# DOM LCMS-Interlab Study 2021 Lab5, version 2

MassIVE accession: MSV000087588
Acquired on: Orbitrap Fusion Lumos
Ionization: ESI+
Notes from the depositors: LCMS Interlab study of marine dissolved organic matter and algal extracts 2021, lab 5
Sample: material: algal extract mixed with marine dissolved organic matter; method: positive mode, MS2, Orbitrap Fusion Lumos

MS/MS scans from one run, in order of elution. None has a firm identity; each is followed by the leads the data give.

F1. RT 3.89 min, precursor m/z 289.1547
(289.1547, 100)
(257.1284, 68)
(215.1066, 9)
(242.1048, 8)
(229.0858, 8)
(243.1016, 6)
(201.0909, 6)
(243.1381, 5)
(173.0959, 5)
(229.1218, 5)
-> C16H21N2O3+; most likely C16H20N2O3 as [M+H]+. No structure assigned. (p = 0.77).
Peak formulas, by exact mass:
173.0959: C12H13O+
201.0909: C13H13O2+ loss of C3H8N2O
215.1066: C14H15O2+ loss of C2H6N2O
229.0858: C14H13O3+ loss of C2H8N2
229.1218: C15H17O2+ loss of CH4N2O
242.1048: C14H14N2O2+•
243.1016: C15H15O3+ loss of CH6N2
257.1284: C15H17N2O2+ loss of CH4O
289.1547: precursor
Structure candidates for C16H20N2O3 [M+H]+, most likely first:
COC(=O)c1ccc(C)cc1C1=NC(C)(C(C)C)C(=O)N1 6%
Imazamethabenz methyl (meta), COC(=O)c1cc(C)ccc1C1=NC(C)(C(C)C)C(=O)N1 4%
other 90%

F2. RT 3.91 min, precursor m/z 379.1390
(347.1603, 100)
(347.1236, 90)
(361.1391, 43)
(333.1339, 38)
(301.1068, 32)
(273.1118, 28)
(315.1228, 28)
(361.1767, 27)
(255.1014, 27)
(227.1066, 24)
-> Ion formula probably C19H23O8+. (p = 0.57).
Peak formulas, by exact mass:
227.1066: C15H15O2+
255.1014: C16H15O3+
273.1118: C16H17O4+
301.1068: C17H17O5+ loss of C2H6O3
315.1228: C18H19O5+ loss of CH2O2 + H2O

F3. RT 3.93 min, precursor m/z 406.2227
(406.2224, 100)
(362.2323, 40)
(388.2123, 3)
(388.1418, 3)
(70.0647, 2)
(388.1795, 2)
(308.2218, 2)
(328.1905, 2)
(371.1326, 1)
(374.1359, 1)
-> C22H32NO6+; most likely C22H31NO6 as [M+H]+. No structure assigned. (p = 0.74).
Peak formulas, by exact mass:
70.0647: C4H8N+
308.2218: C18H30NO3+ loss of C4H2O3
328.1905: C20H26NO3+ loss of C2H6O3
362.2323: C21H32NO4+ loss of CO2
388.2123: C22H30NO5+ loss of H2O
406.2224: precursor

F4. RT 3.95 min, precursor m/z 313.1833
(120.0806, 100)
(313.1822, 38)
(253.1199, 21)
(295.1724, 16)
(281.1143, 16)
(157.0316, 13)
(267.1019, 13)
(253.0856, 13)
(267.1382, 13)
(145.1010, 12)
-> Neutral losses: H2O to 295.1724.

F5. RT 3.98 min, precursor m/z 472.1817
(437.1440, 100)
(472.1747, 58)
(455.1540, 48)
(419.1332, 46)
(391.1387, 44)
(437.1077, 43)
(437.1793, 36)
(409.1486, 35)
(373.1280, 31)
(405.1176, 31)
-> Neutral losses: NH3 to 455.1540, H2O + NH3 to 437.1440. Formula candidates: C21H30NO11+ 0.82. Assuming C21H30NO11+: assigned ions: 455.1540 C21H27O11+, 437.1440 C21H25O10+, 419.1332 C21H23O9+, 409.1486 C20H25O9+, 405.1176 C20H21O9+, 391.1387 C20H23O8+, 373.1280 C20H21O7+.

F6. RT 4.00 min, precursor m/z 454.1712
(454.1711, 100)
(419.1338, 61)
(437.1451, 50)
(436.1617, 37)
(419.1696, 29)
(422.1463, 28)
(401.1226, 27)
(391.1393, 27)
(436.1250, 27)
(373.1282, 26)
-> Ion formula C21H28NO10+; adduct and structure open.

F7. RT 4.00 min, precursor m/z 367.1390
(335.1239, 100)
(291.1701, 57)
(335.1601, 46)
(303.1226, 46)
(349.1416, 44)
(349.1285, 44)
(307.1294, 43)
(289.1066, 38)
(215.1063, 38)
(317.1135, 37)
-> C18H23O8+; most likely C18H22O8 as [M+H]+. No structure assigned. (p = 0.92).
Peak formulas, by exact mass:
215.1063: C14H15O2+
289.1066: C16H17O5+ loss of C2H6O3
303.1226: C17H19O5+ loss of CH2O2 + H2O
349.1285: C18H21O7+ loss of H2O

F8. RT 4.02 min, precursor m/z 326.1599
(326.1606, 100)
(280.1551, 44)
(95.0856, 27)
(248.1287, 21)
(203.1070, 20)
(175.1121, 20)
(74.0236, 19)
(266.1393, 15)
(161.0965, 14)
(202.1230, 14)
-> C16H24NO6+; most likely C16H23NO6 as [M+H]+. No structure assigned. Class: Carboxylic acids and derivatives. (p = 0.95).
Peak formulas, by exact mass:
74.0236: C2H4NO2+
95.0856: C7H11+
161.0965: C11H13O+
175.1121: C12H15O+
202.1230: C13H16NO+
203.1070: C13H15O2+
248.1287: C14H18NO3+ loss of C2H6O3
326.1606: precursor
Structure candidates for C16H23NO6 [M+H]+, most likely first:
COC(=O)C(C)C=CC=C(C)C1CNC(C(=O)O)C1CC(=O)O (in silico) 8%
CC(=CC=CC(C)(C)C(=O)O)C1CNC(C(=O)O)C1CC(=O)O 4%
COC(=O)C1NCC(C(C)=CC=CC(C)C(=O)O)C1CC(=O)O (in silico) 3%
COC(=O)CC1C(C(C)=CC=CC(C)C(=O)O)CNC1C(=O)O (in silico) 3%
other 82%
